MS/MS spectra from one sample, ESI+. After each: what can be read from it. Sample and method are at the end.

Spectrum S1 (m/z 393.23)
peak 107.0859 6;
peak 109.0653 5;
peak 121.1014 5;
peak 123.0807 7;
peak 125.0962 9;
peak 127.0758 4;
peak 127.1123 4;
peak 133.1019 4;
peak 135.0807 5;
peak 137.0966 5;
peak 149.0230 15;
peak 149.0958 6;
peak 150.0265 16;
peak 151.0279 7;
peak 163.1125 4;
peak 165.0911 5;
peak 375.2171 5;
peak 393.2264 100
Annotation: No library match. No confident formula. Small ions: 163.1125 C11H15O+, 137.0966 C9H13O+, 135.0807 C9H11O+, 133.1019 C10H13+, 127.1123 C8H15O+, 127.0758 C7H11O2+, 125.0962 C8H13O+, 123.0807 C8H11O+, 109.0653 C7H9O+, 107.0859 C8H11+. RT 3.5 min.

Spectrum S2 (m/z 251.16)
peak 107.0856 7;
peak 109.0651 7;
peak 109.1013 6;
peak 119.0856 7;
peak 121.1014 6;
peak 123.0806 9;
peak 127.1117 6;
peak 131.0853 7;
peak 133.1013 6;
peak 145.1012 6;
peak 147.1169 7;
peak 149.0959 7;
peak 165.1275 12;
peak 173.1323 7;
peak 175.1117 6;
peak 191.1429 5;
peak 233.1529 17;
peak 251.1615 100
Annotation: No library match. No confident formula. Small ions: 109.1013 C8H13+. RT 3.5 min.

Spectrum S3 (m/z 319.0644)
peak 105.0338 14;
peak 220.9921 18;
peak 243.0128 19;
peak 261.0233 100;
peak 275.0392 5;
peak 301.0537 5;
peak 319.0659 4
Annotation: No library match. No confident formula. RT 3.5 min.

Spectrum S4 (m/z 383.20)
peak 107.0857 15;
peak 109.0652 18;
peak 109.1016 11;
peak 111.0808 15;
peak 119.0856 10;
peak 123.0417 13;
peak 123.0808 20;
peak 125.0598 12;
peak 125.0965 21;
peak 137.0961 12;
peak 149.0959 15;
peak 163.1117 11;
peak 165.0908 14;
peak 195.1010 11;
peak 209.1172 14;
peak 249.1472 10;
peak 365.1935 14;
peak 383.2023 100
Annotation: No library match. No confident formula. Small ions: 125.0965 C8H13O+, 125.0598 C7H9O2+, 123.0808 C8H11O+, 119.0856 C9H11+, 111.0808 C7H11O+, 109.1016 C8H13+, 109.0652 C7H9O+, 107.0857 C8H11+. RT 3.5 min.

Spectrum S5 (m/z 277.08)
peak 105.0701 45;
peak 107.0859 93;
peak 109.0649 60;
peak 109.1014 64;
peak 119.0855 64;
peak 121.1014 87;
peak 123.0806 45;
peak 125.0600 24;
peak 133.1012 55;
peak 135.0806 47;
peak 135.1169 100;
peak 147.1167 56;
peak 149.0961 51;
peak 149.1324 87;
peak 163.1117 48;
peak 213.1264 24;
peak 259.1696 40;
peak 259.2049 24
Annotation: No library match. No confident formula. Small ions: 125.0600 C7H9O2+, 123.0806 C8H11O+, 119.0855 C9H11+, 109.0649 C7H9O+. RT 3.5 min.

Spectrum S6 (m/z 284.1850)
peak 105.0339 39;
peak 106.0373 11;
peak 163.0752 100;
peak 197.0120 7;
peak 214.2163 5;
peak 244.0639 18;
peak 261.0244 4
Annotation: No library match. No confident formula. RT 3.5 min.

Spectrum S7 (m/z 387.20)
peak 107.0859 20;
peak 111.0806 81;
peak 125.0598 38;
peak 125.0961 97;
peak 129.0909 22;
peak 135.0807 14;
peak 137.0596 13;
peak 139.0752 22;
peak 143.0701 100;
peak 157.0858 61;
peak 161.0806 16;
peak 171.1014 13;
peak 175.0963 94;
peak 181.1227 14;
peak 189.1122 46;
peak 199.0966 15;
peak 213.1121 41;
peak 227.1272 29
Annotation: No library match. No confident formula. Small ions: 135.0807 C9H11O+, 125.0961 C8H13O+, 125.0598 C7H9O2+, 111.0806 C7H11O+, 107.0859 C8H11+. RT 3.5 min.

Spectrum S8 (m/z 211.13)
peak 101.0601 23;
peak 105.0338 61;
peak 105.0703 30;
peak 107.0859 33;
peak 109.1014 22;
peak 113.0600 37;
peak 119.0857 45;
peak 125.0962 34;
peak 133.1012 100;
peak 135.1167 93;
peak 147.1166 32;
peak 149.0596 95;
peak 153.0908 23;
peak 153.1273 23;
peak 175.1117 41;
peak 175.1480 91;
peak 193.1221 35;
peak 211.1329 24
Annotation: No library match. No confident formula. Small ions: 101.0601 C5H9O2+. RT 3.5 min.

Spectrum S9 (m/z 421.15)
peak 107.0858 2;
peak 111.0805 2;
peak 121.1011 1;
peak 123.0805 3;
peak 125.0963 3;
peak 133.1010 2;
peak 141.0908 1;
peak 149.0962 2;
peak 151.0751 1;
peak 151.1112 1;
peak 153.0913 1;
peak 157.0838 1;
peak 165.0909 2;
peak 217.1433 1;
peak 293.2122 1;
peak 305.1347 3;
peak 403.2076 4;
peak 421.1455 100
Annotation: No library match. No confident formula. Small ions: 149.0962 C10H13O+, 133.1010 C10H13+, 125.0963 C8H13O+, 123.0805 C8H11O+, 111.0805 C7H11O+, 107.0858 C8H11+. RT 3.5 min.

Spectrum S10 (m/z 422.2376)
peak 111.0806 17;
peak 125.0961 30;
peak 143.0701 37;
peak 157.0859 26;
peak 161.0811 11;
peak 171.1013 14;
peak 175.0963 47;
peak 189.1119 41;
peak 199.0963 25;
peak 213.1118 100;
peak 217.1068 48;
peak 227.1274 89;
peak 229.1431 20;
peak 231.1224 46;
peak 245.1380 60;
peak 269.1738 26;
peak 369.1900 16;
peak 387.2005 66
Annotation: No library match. No confident formula. Small ions: 157.0859 C8H13O3+, 111.0806 C7H11O+. RT 3.5 min.

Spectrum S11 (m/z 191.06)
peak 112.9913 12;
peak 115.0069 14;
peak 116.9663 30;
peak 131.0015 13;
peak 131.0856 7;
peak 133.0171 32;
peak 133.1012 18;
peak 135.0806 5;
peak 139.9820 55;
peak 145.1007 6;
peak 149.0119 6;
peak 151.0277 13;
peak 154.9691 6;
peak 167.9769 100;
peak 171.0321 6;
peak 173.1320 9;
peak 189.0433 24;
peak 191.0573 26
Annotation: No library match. No confident formula. RT 3.5 min.

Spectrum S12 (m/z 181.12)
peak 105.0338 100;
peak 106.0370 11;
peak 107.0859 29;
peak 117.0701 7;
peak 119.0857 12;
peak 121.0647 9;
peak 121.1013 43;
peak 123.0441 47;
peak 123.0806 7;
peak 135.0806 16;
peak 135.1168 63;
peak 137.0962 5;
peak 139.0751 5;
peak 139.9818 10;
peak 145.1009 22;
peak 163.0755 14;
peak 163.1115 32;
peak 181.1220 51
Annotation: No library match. No confident formula. Small ions: 137.0962 C9H13O+, 135.0806 C9H11O+, 123.0806 C8H11O+, 107.0859 C8H11+. RT 3.5 min.

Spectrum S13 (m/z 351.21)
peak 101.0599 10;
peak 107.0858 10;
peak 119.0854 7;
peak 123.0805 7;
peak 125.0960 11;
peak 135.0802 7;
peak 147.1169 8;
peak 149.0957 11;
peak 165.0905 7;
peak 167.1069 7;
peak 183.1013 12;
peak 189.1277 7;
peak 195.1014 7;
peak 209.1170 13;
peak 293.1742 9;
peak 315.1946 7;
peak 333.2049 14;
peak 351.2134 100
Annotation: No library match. No confident formula. Small ions: 147.1169 C11H15+, 123.0805 C8H11O+, 119.0854 C9H11+, 107.0858 C8H11+, 101.0599 C5H9O2+. RT 3.5 min.

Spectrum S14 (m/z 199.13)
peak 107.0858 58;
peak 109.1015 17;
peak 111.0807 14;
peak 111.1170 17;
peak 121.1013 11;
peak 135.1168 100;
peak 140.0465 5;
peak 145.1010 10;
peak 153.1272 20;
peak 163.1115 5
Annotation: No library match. No confident formula. RT 3.5 min.

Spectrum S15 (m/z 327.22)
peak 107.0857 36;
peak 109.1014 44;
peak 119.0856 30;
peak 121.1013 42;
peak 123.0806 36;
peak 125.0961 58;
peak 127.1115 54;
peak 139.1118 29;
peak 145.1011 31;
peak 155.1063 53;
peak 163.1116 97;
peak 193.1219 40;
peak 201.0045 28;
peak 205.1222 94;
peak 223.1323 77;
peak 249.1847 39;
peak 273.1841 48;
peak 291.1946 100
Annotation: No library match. No confident formula. Small ions: 139.1118 C9H15O+, 123.0806 C8H11O+, 119.0856 C9H11+, 109.1014 C8H13+, 107.0857 C8H11+. RT 3.6 min.

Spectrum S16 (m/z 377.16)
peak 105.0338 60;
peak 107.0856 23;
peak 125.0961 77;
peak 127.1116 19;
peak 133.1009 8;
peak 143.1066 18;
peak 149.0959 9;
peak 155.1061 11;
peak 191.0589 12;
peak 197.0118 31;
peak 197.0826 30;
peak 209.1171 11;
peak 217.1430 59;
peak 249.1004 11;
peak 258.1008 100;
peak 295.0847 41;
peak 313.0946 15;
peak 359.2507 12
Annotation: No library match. No confident formula. Small ions: 133.1009 C10H13+, 125.0961 C8H13O+, 107.0856 C8H11+. RT 3.6 min.

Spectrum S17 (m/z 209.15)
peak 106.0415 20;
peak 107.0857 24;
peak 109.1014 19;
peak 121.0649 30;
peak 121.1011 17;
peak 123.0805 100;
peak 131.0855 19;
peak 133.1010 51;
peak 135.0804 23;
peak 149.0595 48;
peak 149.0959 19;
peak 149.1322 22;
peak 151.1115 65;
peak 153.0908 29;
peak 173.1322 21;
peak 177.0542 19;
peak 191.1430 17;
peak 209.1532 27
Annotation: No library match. No confident formula. RT 3.6 min.

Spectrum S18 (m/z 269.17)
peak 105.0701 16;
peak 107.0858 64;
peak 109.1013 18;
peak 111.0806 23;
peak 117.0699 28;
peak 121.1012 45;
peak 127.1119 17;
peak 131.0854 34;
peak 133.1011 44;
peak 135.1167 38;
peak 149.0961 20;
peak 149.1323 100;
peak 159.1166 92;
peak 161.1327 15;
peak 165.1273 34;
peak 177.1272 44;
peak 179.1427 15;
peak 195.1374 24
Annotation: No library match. No confident formula. Small ions: 161.1327 C12H17+, 149.1323 C11H17+, 135.1167 C10H15+, 133.1011 C10H13+, 127.1119 C8H15O+, 111.0806 C7H11O+, 109.1013 C8H13+, 107.0858 C8H11+, 105.0701 C8H9+. RT 3.6 min.

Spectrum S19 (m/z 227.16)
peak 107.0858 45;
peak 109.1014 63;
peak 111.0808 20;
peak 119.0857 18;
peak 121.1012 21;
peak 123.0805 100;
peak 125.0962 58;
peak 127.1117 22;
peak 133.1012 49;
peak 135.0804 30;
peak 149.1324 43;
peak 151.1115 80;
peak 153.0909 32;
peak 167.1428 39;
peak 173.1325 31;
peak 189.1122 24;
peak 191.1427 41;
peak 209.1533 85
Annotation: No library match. No confident formula. RT 3.6 min.

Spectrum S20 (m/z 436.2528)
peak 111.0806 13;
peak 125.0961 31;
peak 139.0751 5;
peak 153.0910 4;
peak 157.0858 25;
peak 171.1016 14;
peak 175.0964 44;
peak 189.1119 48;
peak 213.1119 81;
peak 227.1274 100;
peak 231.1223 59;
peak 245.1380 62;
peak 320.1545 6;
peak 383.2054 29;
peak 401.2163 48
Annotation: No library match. No confident formula. Small ions: 125.0961 C8H13O+, 111.0806 C7H11O+. RT 3.6 min.

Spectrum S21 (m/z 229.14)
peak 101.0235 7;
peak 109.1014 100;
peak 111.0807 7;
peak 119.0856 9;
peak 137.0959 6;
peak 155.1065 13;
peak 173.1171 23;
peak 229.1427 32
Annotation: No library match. No confident formula. RT 3.6 min.

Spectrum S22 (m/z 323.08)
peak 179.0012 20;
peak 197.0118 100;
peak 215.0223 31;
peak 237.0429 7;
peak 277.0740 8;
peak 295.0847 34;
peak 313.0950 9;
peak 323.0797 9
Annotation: Likely metal adduct ion. Estimated probability 0.71. RT 3.6 min.

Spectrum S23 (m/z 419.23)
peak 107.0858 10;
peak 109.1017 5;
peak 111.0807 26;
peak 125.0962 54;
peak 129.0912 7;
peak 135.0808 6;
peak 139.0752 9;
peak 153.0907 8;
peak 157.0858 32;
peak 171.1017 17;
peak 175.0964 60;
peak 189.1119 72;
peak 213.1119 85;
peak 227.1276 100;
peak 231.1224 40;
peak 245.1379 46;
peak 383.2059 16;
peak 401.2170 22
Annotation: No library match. No confident formula. Small ions: 171.1017 C9H15O3+, 135.0808 C9H11O+, 129.0912 C7H13O2+, 125.0962 C8H13O+, 111.0807 C7H11O+, 109.1017 C8H13+, 107.0858 C8H11+. RT 3.6 min.

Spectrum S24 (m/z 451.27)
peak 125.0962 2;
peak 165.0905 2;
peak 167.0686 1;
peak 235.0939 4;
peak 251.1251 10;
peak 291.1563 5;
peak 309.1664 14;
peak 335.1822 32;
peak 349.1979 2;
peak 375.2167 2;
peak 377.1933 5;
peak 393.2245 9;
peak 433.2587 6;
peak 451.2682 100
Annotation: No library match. No confident formula. Small ions: 125.0962 C8H13O+. RT 3.7 min.

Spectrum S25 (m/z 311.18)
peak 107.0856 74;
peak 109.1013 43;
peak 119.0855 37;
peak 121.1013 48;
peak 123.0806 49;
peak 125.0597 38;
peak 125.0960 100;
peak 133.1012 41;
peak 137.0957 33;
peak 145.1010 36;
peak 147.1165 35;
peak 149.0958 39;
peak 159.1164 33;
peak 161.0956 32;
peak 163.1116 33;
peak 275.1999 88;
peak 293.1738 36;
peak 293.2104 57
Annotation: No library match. No confident formula. Small ions: 159.1164 C12H15+, 147.1165 C11H15+, 145.1010 C11H13+, 133.1012 C10H13+, 123.0806 C8H11O+, 119.0855 C9H11+, 109.1013 C8H13+, 107.0856 C8H11+. RT 3.7 min.

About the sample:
The study covers: Homo sapiens, Felis catus
Instrument: qExactive
Extract: 70% methanol swab extract
Method: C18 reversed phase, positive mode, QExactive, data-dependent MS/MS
Title: Fermentation Festival Samples GNPS
Repository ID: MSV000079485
